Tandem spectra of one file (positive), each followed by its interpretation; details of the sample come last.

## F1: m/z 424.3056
**+++, above 20% of base peak** 335.2370 [C24H31O+ (H11NO4 lost)] / 353.2477 [C24H33O2+ (H9NO3 lost)] / 354.2513 / 371.2581 [C24H35O3+ (2 H2O + NH3 lost)] / 372.2615
**++, 5-20%** 81.0701 [C6H9+] / 95.0856 [C7H11+] / 211.1484 [C16H19+] / 227.1435 [C16H19O+] / 229.1586 [C16H21O+] / 253.1589 / 278.2197 / 283.2058 / 317.2268 / 336.2400 / 355.2646 / 389.2686 [C24H37O4+ (H2O + NH3 lost)] / 424.3017 [C24H42NO5+ precursor]
-> [M+NH4]+ of C24H38O5; probably 3-Dehydrocholic acid, CC(CCC(=O)O)C1CCC2C3C(O)CC4CC(=O)CCC4(C)C3CC(O)C12C or a near isomer. Retention time: 227 s.
Chance of each structure for C24H38O5 [M+NH4]+: 38% 3-Dehydrocholic acid, CC(CCC(=O)O)C1CCC2C3C(O)CC4CC(=O)CCC4(C)C3CC(O)C12C | 62% not listed

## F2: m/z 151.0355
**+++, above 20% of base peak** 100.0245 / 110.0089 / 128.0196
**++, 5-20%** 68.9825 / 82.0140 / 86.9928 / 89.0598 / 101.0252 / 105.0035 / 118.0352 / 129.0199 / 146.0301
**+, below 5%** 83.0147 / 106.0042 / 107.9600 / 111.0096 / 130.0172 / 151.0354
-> Likely magnesium adduct ion: MgC5H7N2O2+. Retention time: 227 s.

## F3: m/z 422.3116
**+++, above 20% of base peak** 67.0546 [C5H7+] / 71.0859 [C5H11+] / 81.0701 [C6H9+] / 95.0856 [C7H11+] / 97.1013 [C7H13+] / 99.0806 [C6H11O+] / 123.1171 [C9H15+] / 125.0964 [C8H13O+] / 151.1120 [C10H15O+] / 155.1069 [C9H15O2+] / 159.1171 [C12H15+] / 161.1327 [C12H17+] / 173.1176 [C9H17O3+] / 177.1277 [C12H17O+] / 179.1434 [C12H19O+] / 189.1126 [C9H17O4+] / 195.1385 [C12H19O2+] / 277.2164 [C18H29O2+]
-> Probably MG 18:1;O3, C21H40O7, as [M+NH4]+. Retention time: 227 s.

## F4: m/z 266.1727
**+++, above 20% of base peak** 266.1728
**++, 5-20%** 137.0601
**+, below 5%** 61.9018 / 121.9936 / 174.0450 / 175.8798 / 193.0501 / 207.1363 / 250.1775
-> Tentatively Val-C8:0, CCCCCCCC(=O)NC(C(=O)O)C(C)C (C13H25NO3, [M+Na]+). Retention time: 230 s.

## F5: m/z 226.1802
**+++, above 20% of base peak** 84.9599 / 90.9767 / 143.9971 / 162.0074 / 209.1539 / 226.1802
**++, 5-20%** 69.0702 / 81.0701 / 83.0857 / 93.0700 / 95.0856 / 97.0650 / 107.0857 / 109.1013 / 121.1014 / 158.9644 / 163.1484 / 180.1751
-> Tentative composition C13H24NO2+. Some main peaks are unassigned, so the spectrum may be mixed. Retention time: 231 s.

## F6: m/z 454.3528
**+++, above 20% of base peak** 95.0856 [C7H11+] / 145.1015 [C11H13+] / 239.1796 [C18H23+] / 251.1795 / 283.2059 / 347.2735 / 365.2840 [C26H37O+ (H11NO4 lost)] / 366.2874 / 383.2947 [C26H39O2+ (H9NO3 lost)] / 384.2978 / 401.3050 [C26H41O3+ (2 H2O + NH3 lost)] / 419.3152 [C26H43O4+ (H2O + NH3 lost)]
**++, 5-20%** 113.0962 [C7H13O+] / 169.1013 [C13H13+] / 183.1170 [C14H15+] / 225.1640 [C17H21+] / 257.1905 / 269.1897
-> C26H48NO5+; most likely C26H44O5 as [M+NH4]+. No structure assigned. Likely class: Steroids and steroid derivatives. Retention time: 236 s.

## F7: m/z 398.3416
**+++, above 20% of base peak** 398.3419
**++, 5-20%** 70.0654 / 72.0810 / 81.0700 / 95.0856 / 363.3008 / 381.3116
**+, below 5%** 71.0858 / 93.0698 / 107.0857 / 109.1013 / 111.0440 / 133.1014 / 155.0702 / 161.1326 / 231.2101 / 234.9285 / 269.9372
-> Tentative composition C27H44NO+. Retention time: 236 s.

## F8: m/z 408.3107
**+++, above 20% of base peak** 107.0493 [C7H7O+] / 355.2632 [C24H35O2+ (2 H2O + NH3 lost)] / 356.2661
**++, 5-20%** 81.0702 [C6H9+] / 90.9769 / 95.0859 [C7H11+] / 97.0651 [C6H9O+] / 111.0556 / 133.1017 [C10H13+] / 135.1172 [C10H15+] / 145.1017 [C11H13+] / 249.2631 / 319.2426 [C24H31+ (H11NO4 lost)] / 337.2533 [C24H33O+ (H9NO3 lost)] / 353.2480 / 354.2512 / 371.2584 / 373.2726
-> [M+NH4]+ of C24H38O4; a weak lead is 7alpha-hydroxy-3-oxo-5beta-cholan-24-oate, CC(CCC(=O)O)C1CCC2C3C(O)CC4CC(=O)CCC4(C)C3CCC12C or something close to it. Likely class: Steroids and steroid derivatives. Retention time: 237 s.
Chance of each structure for C24H38O4 [M+NH4]+: 26% 7alpha-hydroxy-3-oxo-5beta-cholan-24-oate, CC(CCC(=O)O)C1CCC2C3C(O)CC4CC(=O)CCC4(C)C3CCC12C | 13% 3a,7k-chenodeoxy-cholic-acid, CC(CCC(=O)O)C1CCC2C3C(=O)CC4CC(O)CCC4(C)C3CCC12C | 11% 12alpha-hydroxy-3-oxo-5beta-cholan-24-oate, CC(CCC(=O)O)C1CCC2C3CCC4CC(=O)CCC4(C)C3CC(O)C12C | 7% Apocholic acid, CC(CCC(=O)O)C1CCC2=C3CCC4CC(O)CCC4(C)C3CC(O)C21C | 4% CC(CCC(=O)O)C1CCC2C3CC(=O)C4CC(O)CCC4(C)C3CCC12C | 39% not listed

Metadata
Sample origin: Homo sapiens
MS platform: Q Exactive
Study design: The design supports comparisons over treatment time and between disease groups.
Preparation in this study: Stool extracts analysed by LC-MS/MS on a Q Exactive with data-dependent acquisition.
Clinical group: inflammatory bowel disease
Time: week 2
Material: feces
Project: Untargeted Metabolomics Samples UCSD
Tags: untargeted metabolomics, LCMS
